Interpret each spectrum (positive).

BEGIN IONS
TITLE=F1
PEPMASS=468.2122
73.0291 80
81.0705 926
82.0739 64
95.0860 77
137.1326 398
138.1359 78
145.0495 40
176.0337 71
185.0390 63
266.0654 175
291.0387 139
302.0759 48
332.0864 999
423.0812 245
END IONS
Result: By mass alone: 137.1326 C10H17+, 95.0860 C7H11+, 81.0705 C6H9+, 73.0291 C3H5O2+. Ranked ion formulas (unconfirmed): C21H36NNaO7P+, score 0.15. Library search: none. Retention time: 5.1 min.

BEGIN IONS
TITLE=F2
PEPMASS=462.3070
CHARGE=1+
71.0500 76 C4H7O+
105.0704 68 C8H9+
125.0964 208 C8H13O+
127.1122 75 C8H15O+
133.0496 97 C5H9O4+
133.1014 421 C10H13+
143.1068 476 C8H15O2+
147.1172 79 C11H15+
149.1328 125 C11H17+
151.1119 94 C10H15O+
167.1432 999 C11H19O+
201.1643 91 C15H21+
219.1746 790 C15H23O+
237.1852 180 C15H25O2+
END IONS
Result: C23H44NO8+; most likely C23H40O8 as [M+NH4]+. No structure assigned. Retention time: 5.2 min.

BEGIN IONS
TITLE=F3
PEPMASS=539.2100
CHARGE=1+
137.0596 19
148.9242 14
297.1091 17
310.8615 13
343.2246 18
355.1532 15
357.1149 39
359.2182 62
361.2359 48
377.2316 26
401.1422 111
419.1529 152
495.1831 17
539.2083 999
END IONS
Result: Ranked ion formulas (unconfirmed): C24H36NaO12+, score 0.62. Top candidate: [M+Na]+ of C24H36O12. Assuming C24H36NaO12+: fragment formulas: 495.1831 C22H32NaO11+, 419.1529 C16H28NaO11+, 401.1422 C16H26NaO10+, 361.2359 C20H34NaO4+, 359.2182 C20H32NaO4+, 357.1149 C14H22NaO9+, 343.2246 C20H32NaO3+, 297.1091 C16H18NaO4+, 137.0596 C8H9O2+. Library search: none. Retention time: 5.2 min.

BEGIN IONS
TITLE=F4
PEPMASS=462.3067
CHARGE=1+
71.0499 117 C4H7O+
107.0861 144 C8H11+
109.1014 83 C8H13+
121.1015 90 C9H13+
125.0963 231 C8H13O+
133.1014 708 C10H13+
143.1068 500 C8H15O2+
145.1016 69 C11H13+
147.1171 109 C11H15+
149.1328 312 C11H17+
167.1432 999 C11H19O+
201.1643 165 C15H21+
219.1746 848 C15H23O+
237.1850 228 C15H25O2+
END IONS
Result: C23H44NO8+; most likely C23H40O8 as [M+NH4]+. No structure assigned. Retention time: 5.1 min.

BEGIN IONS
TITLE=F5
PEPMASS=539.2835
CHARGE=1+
85.0287 10 C4H5O2+
135.1167 15 C10H15+
137.0598 9 C8H9O2+
149.1320 8 C11H17+
163.0753 10 C10H11O2+
209.1544 25 C13H21O2+
210.1566 20
343.2234 22 C20H32NaO3+
359.2183 22 C20H32NaO4+
361.2351 106 C20H34NaO4+
377.2307 36 C20H34NaO5+
387.1624 9 C16H28NaO9+
521.2736 20 C26H42NaO9+ (H2O lost)
539.2823 999 C26H44NaO10+ precursor
END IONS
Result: Ion formula probably C26H44NaO10+. Retention time: 5.3 min.

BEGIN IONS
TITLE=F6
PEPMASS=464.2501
73.0292 223 C3H5O2+
85.0291 296 C4H5O2+
93.0704 718 C7H9+
97.0289 244 C5H5O2+
107.0859 381 C8H11+
115.0394 212 C5H7O3+
127.0393 148 C6H7O3+
133.0497 345 C5H9O4+
133.1014 148 C10H13+
135.1170 999 C10H15+
143.1066 164 C8H15O2+
145.0496 316 C6H9O4+
249.1484 179 C15H21O3+
267.1593 227 C15H23O4+
END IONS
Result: Tentatively CC1(C)C2C=C(COC3OC(COC4OCC(O)(CO)C4O)C(O)C(O)C3O)CC1C2 or a related isomer (C21H34O10, [M+NH4]+). Class: Prenol lipids. Retention time: 5.2 min.
Structure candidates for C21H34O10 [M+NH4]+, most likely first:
  CC1(C)C2CC=C(COC3OC(COC4OCC(O)(CO)C4O)C(O)C(O)C3O)C1C2: 0.07
  CC1(C)C2CC=C(COC3OC(COC4OC(CO)C(O)C4O)C(O)C(O)C3O)C1C2: 0.06
  CC1(C)C2C=C(COC3OC(COC4OCC(O)(CO)C4O)C(O)C(O)C3O)CC1C2: 0.06
  CC1(C)C2CC=C(COC3OC(COC4OCC(O)C(O)C4O)C(O)C(O)C3O)C1C2: 0.05
  none of these: 0.76

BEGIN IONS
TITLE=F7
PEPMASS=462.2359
71.0498 50 C4H7O+
125.0964 156 C8H13O+
127.1121 56 C8H15O+
133.0500 80 C5H9O4+
133.1015 338 C10H13+
143.1068 553 C8H15O2+
147.1170 63 C11H15+
149.1326 116 C11H17+
151.1118 65 C10H15O+
167.1433 951 C11H19O+
169.1223 60 C10H17O2+
201.1639 121 C15H21+
219.1746 999 C15H23O+
237.1851 262 C15H25O2+
END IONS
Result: C21H36NO10+; most likely C21H32O10 as [M+NH4]+. No structure assigned. This scan alone may not settle the call. Retention time: 5.2 min.

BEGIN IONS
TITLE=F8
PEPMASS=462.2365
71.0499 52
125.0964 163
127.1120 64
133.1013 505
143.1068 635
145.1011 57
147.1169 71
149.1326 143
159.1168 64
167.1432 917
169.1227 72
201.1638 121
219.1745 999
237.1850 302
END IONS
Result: By mass alone: 169.1227 C10H17O2+, 159.1168 C12H15+, 149.1326 C11H17+, 147.1169 C11H15+, 145.1011 C11H13+, 133.1013 C10H13+, 127.1120 C8H15O+, 125.0964 C8H13O+, 71.0499 C4H7O+. Formula: undetermined. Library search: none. Retention time: 5.1 min.

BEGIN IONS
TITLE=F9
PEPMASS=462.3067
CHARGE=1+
71.0498 90 C4H7O+
107.0862 103 C8H11+
115.0393 104 C5H7O3+
125.0964 153 C8H13O+
133.0499 136 C5H9O4+
133.1014 772 C10H13+
143.1068 410 C8H15O2+
147.1170 106 C11H15+
149.1326 207 C11H17+
151.1120 104 C10H15O+
167.1432 999 C11H19O+
201.1641 149 C15H21+
219.1746 750 C15H23O+
237.1852 168 C15H25O2+
END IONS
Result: C23H44NO8+; most likely C23H40O8 as [M+NH4]+. No structure assigned. Retention time: 5.2 min.

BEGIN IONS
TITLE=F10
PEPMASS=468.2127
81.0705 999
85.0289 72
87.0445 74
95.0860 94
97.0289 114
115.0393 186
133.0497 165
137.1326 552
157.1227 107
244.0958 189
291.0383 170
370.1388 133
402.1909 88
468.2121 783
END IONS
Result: Ranked ion formulas (unconfirmed): C25H30N3O6+, score 0.62. Top candidate: [M+H]+ of C25H29N3O6. Assuming C25H30N3O6+: assigned ions: 402.1909 C22H28NO6+, 370.1388 C19H20N3O5+, 157.1227 C9H17O2+, 137.1326 C10H17+, 133.0497 C5H9O4+, 115.0393 C5H7O3+, 97.0289 C5H5O2+, 95.0860 C7H11+, 87.0445 C4H7O2+, 85.0289 C4H5O2+, 81.0705 C6H9+. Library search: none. Retention time: 5.2 min.

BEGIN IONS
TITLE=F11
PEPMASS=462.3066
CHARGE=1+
71.0498 97 C4H7O+
95.0860 76 C7H11+
107.0860 59 C8H11+
125.0963 174 C8H13O+
133.1014 384 C10H13+
143.1068 433 C8H15O2+
147.1169 68 C11H15+
149.1326 203 C11H17+
151.1118 77 C10H15O+
159.1170 64 C12H15+
167.1432 999 C11H19O+
201.1641 120 C15H21+
219.1745 807 C15H23O+
237.1849 194 C15H25O2+
END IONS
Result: C23H44NO8+; most likely C23H40O8 as [M+NH4]+. No structure assigned. Retention time: 5.1 min.

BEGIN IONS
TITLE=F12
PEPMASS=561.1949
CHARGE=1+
96.0794 5
185.0424 8
201.0526 72 C10H10NaO3+
202.0602 89 C10H11NaO3+•
293.9100 6
364.1127 213 C16H21NaO8+•
365.1205 25 C16H22NaO8+
399.1416 181 C20H24NaO7+
561.1944 999 C26H34NaO12+ precursor
END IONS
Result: C26H34NaO12+; most likely C26H34O12 as [M+Na]+. No structure assigned. Class: Lignan glycosides. Retention time: 5.1 min.
Structure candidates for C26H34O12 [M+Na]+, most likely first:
  Citrusin A, COc1cc(C=CCO)ccc1OC(CO)C(O)c1ccc(OC2OC(CO)C(O)C(O)C2O)c(OC)c1: 0.17
  none of these: 0.83

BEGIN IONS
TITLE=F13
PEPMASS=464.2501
73.0291 243 C3H5O2+
85.0291 427 C4H5O2+
93.0704 258 C7H9+
97.0289 324 C5H5O2+
107.0858 138 C8H11+
115.0393 478 C5H7O3+
127.0392 245 C6H7O3+
133.0497 566 C5H9O4+
133.1009 105 C10H13+
135.1169 999 C10H15+
145.0497 491 C6H9O4+
163.0603 144 C6H11O5+
221.1902 111 C15H25O+
259.0817 148 C11H15O7+
END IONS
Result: Tentatively CC1(C)C2C=C(COC3OC(COC4OCC(O)(CO)C4O)C(O)C(O)C3O)CC1C2 or a related isomer (C21H34O10, [M+NH4]+). Class: Prenol lipids. Retention time: 5.2 min.
Structure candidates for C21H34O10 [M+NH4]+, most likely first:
  CC1(C)C2CC=C(COC3OC(COC4OCC(O)(CO)C4O)C(O)C(O)C3O)C1C2: 0.07
  CC1(C)C2CC=C(COC3OC(COC4OC(CO)C(O)C4O)C(O)C(O)C3O)C1C2: 0.06
  CC1(C)C2C=C(COC3OC(COC4OCC(O)(CO)C4O)C(O)C(O)C3O)CC1C2: 0.06
  CC1(C)C2CC=C(COC3OC(COC4OCC(O)C(O)C4O)C(O)C(O)C3O)C1C2: 0.05
  none of these: 0.76

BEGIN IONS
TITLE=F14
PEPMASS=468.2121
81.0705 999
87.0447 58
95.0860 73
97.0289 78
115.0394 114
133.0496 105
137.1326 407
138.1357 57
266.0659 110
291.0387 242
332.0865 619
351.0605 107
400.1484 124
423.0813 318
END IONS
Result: Neutral losses: C5H8 to 400.1484. By mass alone: 137.1326 C10H17+, 115.0394 C5H7O3+, 97.0289 C5H5O2+, 95.0860 C7H11+, 87.0447 C4H7O2+, 81.0705 C6H9+. Ranked ion formulas (unconfirmed): C25H30N3O6+, score 0.16; C21H36NNaO7P+, score 0.12. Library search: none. Retention time: 5.1 min.

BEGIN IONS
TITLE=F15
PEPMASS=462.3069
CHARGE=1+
71.0499 103 C4H7O+
95.0861 74 C7H11+
115.0393 103 C5H7O3+
125.0964 189 C8H13O+
133.0498 114 C5H9O4+
133.1014 570 C10H13+
143.1068 510 C8H15O2+
147.1170 101 C11H15+
149.1327 168 C11H17+
151.1118 82 C10H15O+
167.1432 999 C11H19O+
201.1639 126 C15H21+
219.1745 861 C15H23O+
237.1850 201 C15H25O2+
END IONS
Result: C23H44NO8+; most likely C23H40O8 as [M+NH4]+. No structure assigned. Retention time: 5.2 min.

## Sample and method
Source: Quercus rubra
Acquired on: Orbitrap Fusion
Material: stem
Setting: botanical garden, adult live plants
Project: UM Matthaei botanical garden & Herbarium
